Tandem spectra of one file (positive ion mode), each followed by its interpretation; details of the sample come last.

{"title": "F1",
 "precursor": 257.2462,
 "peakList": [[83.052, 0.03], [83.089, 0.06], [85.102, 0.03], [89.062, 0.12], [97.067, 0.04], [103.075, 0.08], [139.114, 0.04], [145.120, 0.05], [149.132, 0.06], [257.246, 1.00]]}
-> Composition C16H33O2+; not identified further. Eluted at 448 s.

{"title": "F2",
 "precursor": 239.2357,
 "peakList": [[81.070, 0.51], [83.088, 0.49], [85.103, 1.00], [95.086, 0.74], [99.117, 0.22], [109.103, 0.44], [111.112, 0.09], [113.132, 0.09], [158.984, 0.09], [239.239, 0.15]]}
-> Ion formula probably C16H31O+. Some main peaks are unassigned, so the spectrum may be mixed. Eluted at 448 s.

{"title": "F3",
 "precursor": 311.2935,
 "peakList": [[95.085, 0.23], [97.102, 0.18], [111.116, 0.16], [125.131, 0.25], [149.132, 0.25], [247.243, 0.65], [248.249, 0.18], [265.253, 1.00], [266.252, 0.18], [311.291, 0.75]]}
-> Mass differences fit C2H6O to 265.253. Formula candidates: C20H39O2+ (score 0.78, explains 52%). Top candidate: [M+H]+ of C20H38O2. If C20H39O2+: peaks explained: 265.253 C18H33O+, 247.243 C18H31+, 149.132 C11H17+, 111.116 C8H15+, 95.085 C7H11+. Eluted at 449 s.

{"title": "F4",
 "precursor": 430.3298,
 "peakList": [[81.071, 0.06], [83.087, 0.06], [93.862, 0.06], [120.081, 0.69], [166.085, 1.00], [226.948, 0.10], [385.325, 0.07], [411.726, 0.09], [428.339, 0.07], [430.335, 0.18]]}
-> Composition C27H44NO3+; not identified further. A better scan would help confirm this. Estimated probability 0.96. Eluted at 452 s.
Peaks: 81.071 C6H9+; 83.087 C6H11+; 120.081 C8H10N+; 166.085 C9H12NO2+; 430.335 C27H44NO3+ (precursor)

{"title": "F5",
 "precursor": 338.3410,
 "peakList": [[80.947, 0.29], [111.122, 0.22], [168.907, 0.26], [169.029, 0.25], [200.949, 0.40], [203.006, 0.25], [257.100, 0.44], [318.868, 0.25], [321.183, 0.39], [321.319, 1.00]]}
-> Ion formula probably C22H44NO+. Eluted at 457 s.

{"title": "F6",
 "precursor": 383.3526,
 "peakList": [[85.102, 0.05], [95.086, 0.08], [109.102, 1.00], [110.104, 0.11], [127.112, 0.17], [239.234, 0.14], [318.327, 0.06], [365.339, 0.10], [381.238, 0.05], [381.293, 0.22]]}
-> Ion C24H47O3+, likely [M+H]+ of C24H46O3; structure open. Estimated probability 0.88. Eluted at 461 s.
Peaks: 85.102 C6H13+; 95.086 C7H11+; 109.102 C8H13+; 127.112 C8H15O+

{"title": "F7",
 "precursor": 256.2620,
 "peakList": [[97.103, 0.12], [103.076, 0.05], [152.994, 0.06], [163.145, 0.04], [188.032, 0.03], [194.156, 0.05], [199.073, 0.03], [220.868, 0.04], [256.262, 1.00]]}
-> Composition C16H34NO+; not identified further. Eluted at 461 s.

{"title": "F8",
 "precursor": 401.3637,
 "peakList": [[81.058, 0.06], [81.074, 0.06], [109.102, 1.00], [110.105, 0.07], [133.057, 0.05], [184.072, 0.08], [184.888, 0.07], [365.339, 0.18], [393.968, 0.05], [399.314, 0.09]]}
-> Ion formula probably C24H49O4+. This ion alone may not settle the call. Estimated probability 0.66. Eluted at 461 s.
Peaks: 109.102 C8H13+; 365.339 C24H45O2+

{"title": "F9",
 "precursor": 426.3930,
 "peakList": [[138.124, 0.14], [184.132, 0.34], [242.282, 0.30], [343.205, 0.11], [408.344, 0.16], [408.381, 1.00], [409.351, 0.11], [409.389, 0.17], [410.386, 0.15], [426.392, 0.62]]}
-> Ion formula probably C26H52NO3+. Eluted at 464 s.

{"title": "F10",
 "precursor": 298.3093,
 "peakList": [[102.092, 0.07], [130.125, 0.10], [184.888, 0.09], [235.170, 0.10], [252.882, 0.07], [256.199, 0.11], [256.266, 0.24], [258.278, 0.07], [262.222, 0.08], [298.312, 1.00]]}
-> Composition C19H40NO+; not identified further. Eluted at 468 s.

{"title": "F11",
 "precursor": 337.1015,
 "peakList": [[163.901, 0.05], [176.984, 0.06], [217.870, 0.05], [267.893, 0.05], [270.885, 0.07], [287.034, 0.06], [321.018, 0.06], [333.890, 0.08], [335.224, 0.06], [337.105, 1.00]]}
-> Ion formula probably C18H18NaO5+. A better scan would help confirm this. Eluted at 476 s.

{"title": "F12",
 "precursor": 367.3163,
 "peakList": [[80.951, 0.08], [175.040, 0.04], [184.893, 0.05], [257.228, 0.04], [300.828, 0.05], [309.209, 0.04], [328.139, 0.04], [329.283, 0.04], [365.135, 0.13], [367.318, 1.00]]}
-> Ion formula probably C21H44NaO3+. A better scan would help confirm this. Eluted at 483 s.

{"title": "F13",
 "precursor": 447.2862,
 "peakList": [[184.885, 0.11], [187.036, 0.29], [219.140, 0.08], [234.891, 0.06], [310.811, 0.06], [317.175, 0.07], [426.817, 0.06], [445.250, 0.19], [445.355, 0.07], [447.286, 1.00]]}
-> Ion formula probably C28H40NaO3+. A better scan would help confirm this. Eluted at 489 s.

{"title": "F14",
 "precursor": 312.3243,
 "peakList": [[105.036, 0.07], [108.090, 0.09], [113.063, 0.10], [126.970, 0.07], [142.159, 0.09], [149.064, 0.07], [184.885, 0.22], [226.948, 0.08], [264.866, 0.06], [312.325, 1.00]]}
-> Ion formula probably C20H42NO+. A better scan would help confirm this. Eluted at 491 s.

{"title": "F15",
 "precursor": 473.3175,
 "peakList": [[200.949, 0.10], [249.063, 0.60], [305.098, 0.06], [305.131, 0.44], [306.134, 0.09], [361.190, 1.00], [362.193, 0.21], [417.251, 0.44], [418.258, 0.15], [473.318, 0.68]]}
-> Ion formula probably C29H46O3P+. A better scan would help confirm this. Eluted at 493 s.

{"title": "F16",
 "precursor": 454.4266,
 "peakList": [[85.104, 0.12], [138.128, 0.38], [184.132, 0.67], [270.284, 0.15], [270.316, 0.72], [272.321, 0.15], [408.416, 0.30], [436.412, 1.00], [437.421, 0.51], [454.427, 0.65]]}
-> Composition C28H56NO3+; not identified further. A better scan would help confirm this. Estimated probability 0.91. Eluted at 494 s.
Chance of each structure for C28H55NO3 [M+H]+: 10-(octadecylamino)-10-oxodecanoic acid, CCCCCCCCCCCCCCCCCCNC(=O)CCCCCCCCC(=O)O 12%; other 88%
Peaks: 138.128 C9H16N+; 270.316 C18H40N+; 436.412 C28H54NO2+; 454.427 C28H56NO3+ (precursor)

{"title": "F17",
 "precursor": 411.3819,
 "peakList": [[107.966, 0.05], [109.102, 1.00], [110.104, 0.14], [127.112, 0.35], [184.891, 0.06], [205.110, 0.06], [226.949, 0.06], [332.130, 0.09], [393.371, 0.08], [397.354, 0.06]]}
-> Composition C26H51O3+; not identified further. A better scan would help confirm this. Eluted at 494 s.

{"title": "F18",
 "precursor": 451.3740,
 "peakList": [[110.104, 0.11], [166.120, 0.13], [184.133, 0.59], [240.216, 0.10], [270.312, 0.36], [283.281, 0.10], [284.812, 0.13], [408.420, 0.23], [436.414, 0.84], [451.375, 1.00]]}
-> Composition C26H52NaO4+; not identified further. This ion alone may not settle the call. Some main peaks are unassigned, so the spectrum may be mixed. Eluted at 495 s.

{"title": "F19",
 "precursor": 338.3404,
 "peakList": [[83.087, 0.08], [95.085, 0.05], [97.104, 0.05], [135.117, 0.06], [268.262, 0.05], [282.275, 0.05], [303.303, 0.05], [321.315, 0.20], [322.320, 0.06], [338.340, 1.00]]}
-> Composition C22H44NO+; not identified further. A better scan would help confirm this. Eluted at 496 s.

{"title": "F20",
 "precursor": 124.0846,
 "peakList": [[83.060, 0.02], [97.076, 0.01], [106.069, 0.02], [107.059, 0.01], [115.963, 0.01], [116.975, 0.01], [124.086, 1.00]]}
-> Composition C6H10N3+; not identified further. Eluted at 498 s.

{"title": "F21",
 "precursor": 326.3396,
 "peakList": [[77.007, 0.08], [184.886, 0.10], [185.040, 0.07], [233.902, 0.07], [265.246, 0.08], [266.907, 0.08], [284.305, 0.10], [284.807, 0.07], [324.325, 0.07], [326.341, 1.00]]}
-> Ion formula probably C21H44NO+. A better scan would help confirm this. Eluted at 500 s.

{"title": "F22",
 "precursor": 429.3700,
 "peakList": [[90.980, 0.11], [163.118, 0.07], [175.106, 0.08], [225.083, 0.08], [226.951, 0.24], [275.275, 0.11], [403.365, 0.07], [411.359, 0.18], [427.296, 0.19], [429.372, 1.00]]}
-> Ion formula probably C29H49O2+. Eluted at 504 s.

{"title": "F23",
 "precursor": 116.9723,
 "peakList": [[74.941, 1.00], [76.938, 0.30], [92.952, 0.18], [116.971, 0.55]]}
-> Likely inorganic or metal-containing ion. Estimated probability 0.80. Eluted at 504 s.

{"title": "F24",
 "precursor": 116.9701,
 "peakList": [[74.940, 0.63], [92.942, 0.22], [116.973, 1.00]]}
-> Likely inorganic or metal-containing ion. A better scan would help confirm this. Estimated probability 0.71. Eluted at 510 s.

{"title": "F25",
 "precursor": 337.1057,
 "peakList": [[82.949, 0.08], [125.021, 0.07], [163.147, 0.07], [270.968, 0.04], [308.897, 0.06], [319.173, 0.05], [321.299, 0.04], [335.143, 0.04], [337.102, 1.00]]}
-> Ion formula probably C18H18NaO5+. A better scan would help confirm this. Eluted at 514 s.

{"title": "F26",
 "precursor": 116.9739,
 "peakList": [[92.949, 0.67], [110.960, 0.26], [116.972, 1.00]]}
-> Likely inorganic or metal-containing ion. A better scan would help confirm this. Estimated probability 0.69. Eluted at 516 s.

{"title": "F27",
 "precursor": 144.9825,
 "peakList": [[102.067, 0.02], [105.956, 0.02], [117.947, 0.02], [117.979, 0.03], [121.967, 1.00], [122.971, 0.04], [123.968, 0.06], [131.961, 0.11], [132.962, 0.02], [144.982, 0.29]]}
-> Likely inorganic or metal-containing ion. Estimated probability 0.80. Eluted at 522 s.

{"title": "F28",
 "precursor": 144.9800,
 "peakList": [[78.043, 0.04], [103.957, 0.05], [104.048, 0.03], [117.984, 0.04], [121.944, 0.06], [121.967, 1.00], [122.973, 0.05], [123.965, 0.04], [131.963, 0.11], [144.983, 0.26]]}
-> Likely inorganic or metal-containing ion. Estimated probability 0.80. Eluted at 525 s.

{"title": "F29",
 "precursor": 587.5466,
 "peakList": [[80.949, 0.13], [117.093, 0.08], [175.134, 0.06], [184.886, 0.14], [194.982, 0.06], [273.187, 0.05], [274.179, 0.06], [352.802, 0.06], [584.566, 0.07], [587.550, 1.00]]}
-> Ion formula probably C36H72N2NaO2+. This ion alone may not settle the call. Eluted at 526 s.

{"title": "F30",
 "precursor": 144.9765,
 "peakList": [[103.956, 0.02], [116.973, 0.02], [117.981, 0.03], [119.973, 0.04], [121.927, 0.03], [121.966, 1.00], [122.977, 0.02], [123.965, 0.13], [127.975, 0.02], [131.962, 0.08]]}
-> Likely inorganic or metal-containing ion. A better scan would help confirm this. Estimated probability 0.62. Eluted at 529 s.

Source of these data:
Species: Homo sapiens
Instrument: impact
Method: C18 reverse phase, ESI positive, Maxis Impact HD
Clinical group: healthy
Extract: ethanol-water (9:1)
Time: day 24
Material: feces
Dataset: Malawi Legume Study
